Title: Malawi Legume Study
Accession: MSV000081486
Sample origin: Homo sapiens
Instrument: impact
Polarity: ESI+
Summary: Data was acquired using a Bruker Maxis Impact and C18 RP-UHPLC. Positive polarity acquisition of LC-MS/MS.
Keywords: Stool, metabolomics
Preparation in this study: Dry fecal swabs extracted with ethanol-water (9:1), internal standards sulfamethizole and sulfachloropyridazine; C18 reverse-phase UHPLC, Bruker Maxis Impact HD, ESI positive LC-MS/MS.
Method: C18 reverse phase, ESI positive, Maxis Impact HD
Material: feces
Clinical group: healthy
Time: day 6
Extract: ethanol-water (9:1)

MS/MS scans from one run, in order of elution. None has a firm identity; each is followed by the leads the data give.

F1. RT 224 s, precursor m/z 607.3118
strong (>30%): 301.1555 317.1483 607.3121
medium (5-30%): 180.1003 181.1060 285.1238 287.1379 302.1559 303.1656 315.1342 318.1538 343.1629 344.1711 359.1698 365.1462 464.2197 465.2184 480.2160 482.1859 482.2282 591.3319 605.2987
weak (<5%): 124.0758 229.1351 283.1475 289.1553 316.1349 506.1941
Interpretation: Tentative composition C33H43N4O7+. This ion alone may not settle the call.
Fragment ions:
124.0758 C7H10NO+
283.1475 C22H19+
285.1238 C16H17N2O3+
287.1379 C16H19N2O3+
289.1553 C16H21N2O3+
301.1555 C17H21N2O3+
303.1656 C12H23N4O5+
315.1342 C17H19N2O4+
317.1483 C17H21N2O4+
344.1711 C16H26NO7+
365.1462 C16H21N4O6+
465.2184 C30H29N2O3+
480.2160 C31H30NO4+
482.2282 C26H32N3O6+
506.1941 C27H28N3O7+
607.3121 C33H43N4O7+ (precursor)

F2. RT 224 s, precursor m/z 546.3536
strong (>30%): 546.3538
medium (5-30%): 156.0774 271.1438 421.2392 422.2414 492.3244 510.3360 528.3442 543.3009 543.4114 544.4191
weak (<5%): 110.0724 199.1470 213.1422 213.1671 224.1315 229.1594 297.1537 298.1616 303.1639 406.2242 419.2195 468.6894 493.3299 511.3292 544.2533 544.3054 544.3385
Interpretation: Tentatively His-CA, CC(CCC(=O)NC(Cc1cnc[nH]1)C(=O)O)C1CCC2C3C(O)CC4CC(O)CCC4(C)C3CC(O)C12C or a related isomer (C30H47N3O6, [M+H]+). Likely class: Steroids and steroid derivatives.
Fragment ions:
156.0774 C6H10N3O2+
229.1594 C16H21O+
271.1438 C16H19N2O2+
406.2242 C22H32NO6+
419.2195 C22H31N2O6+
421.2392 C27H33O4+
422.2414 C22H34N2O6+•
492.3244 C30H42N3O3+ loss of 3 H2O
528.3442 C30H46N3O5+ loss of H2O
546.3538 C30H48N3O6+ (precursor)

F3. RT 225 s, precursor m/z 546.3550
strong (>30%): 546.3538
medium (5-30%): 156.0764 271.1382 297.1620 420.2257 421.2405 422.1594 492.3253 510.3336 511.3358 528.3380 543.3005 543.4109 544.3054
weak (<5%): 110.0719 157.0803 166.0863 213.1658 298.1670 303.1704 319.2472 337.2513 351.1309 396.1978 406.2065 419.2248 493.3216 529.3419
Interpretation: Tentatively His-CA, CC(CCC(=O)NC(Cc1cnc[nH]1)C(=O)O)C1CCC2C3C(O)CC4CC(O)CCC4(C)C3CC(O)C12C or a related isomer (C30H47N3O6, [M+H]+).

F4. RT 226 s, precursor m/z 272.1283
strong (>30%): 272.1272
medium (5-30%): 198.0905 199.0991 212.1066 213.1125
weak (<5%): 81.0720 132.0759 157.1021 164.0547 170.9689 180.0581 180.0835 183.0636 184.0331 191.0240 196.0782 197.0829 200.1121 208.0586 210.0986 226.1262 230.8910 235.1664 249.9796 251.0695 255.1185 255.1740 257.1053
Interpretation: Likely formula C16H17NO3 ([M+H]+, ion C16H18NO3+).

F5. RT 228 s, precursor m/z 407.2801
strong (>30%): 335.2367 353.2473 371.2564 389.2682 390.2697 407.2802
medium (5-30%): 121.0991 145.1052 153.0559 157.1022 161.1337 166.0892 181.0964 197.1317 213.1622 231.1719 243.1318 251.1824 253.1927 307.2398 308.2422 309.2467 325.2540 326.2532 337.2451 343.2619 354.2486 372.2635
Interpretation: The ion is C24H39O5+. A better scan would help confirm this.
Fragment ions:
157.1022 C12H13+
197.1317 C15H17+
325.2540 C23H33O+ loss of CH6O4
335.2367 C24H31O+ loss of H8O4
343.2619 C23H35O2+ loss of CH2O2 + H2O
353.2473 C24H33O2+ loss of 3 H2O
389.2682 C24H37O4+ loss of H2O
407.2802 C24H39O5+ (precursor)

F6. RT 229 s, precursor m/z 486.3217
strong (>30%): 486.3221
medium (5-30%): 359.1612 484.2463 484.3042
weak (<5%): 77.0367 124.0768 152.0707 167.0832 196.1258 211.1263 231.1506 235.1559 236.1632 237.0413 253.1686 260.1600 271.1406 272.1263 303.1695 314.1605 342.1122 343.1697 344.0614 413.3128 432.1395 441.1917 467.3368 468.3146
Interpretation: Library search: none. Formula: undetermined. Fragments with one fitting formula: 152.0707 C8H10NO2+.

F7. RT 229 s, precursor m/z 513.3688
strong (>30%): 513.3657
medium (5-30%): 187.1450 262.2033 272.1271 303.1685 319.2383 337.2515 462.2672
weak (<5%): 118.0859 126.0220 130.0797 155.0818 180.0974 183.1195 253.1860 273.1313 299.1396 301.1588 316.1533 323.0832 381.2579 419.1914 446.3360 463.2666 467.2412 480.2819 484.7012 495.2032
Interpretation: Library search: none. Formula: undetermined. Fragments with one fitting formula: 155.0818 C7H11N2O2+, 118.0859 C5H12NO2+.

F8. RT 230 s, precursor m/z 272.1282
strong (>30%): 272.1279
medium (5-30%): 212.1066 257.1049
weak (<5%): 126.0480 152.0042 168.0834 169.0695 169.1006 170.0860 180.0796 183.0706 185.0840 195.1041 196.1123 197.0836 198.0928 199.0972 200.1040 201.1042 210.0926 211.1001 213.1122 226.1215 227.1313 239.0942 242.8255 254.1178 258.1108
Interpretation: Likely formula C16H17NO3 ([M+H]+, ion C16H18NO3+). A better scan would help confirm this.
Fragment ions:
169.1006 C13H13+
196.1123 C14H14N+ loss of C2H4O3
197.0836 C13H11NO+•
211.1001 C14H13NO+•
212.1066 C14H14NO+ loss of C2H4O2
254.1178 C16H16NO2+ loss of H2O
257.1049 C15H15NO3+•
272.1279 C16H18NO3+ (precursor)
Candidates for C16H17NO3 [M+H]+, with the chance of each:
Illudinine, COc1c2c(c(C(=O)O)c3ccncc13)CC(C)(C)C2 (0.17)
2-[4-[3-(dimethylamino)phenyl]phenoxy]acetic acid, CN(C)c1cccc(-c2ccc(OCC(=O)O)cc2)c1 (0.03)
something else (0.80)
